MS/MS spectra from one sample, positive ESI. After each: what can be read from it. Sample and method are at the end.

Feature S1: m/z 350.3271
333.298, 100 = C19H41O4+ loss of NH3
151.096, 96 = C6H15O4+
89.060, 65
85.102, 43 = C6H13+
71.088, 39
133.088, 34
57.072, 33
43.058, 25
45.037, 23
67.059, 16
Result: [M+NH4]+ of C19H40O4; a weak lead is 2-[2-(2-tridecoxyethoxy)ethoxy]ethanol, CCCCCCCCCCCCCOCCOCCOCCO or something close to it. Estimated probability 0.51. Eluted at 483 s.
Chance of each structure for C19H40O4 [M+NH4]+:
- 2-[2-(2-tridecoxyethoxy)ethoxy]ethanol, CCCCCCCCCCCCCOCCOCCOCCO (35%)
- 2-[2-[2-(11-methyldodecoxy)ethoxy]ethoxy]ethanol, CC(C)CCCCCCCCCCOCCOCCOCCO (5%)
- something else (60%)

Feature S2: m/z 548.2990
119.086, 100 = C9H11+
531.274, 39 = C33H39O6+ loss of NH3
133.062, 16
411.190, 16
263.131, 10
307.110, 7
451.366, 7
243.097, 7
95.086, 4 = C7H11+
145.108, 4
Result: Likely formula C33H38O6 ([M+NH4]+, ion C33H42NO6+). This scan alone may not settle the call. Estimated probability 0.84. Eluted at 483 s.

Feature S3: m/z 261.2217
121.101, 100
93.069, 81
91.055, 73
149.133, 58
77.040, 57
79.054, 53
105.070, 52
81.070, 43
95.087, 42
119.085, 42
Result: Tentative formulas, best first: C18H29O+, score 0.76. Assuming C18H29O+: fragments: 149.133 C11H17+, 121.101 C9H13+, 119.085 C9H11+, 105.070 C8H9+, 95.087 C7H11+, 93.069 C7H9+, 91.055 C7H7+, 81.070 C6H9+, 79.054 C6H7+, 77.040 C6H5+. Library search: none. Eluted at 485 s.

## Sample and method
Source given for the study: unidentified soil organisms
Instrument: TripleTOF 5600
Study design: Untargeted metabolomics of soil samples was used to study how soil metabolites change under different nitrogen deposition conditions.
Material: soil
Method: positive mode, TripleTOF 5600
Title: Nitrogen deposition soil samples
Keywords: untargeted soil metabolomics
MassIVE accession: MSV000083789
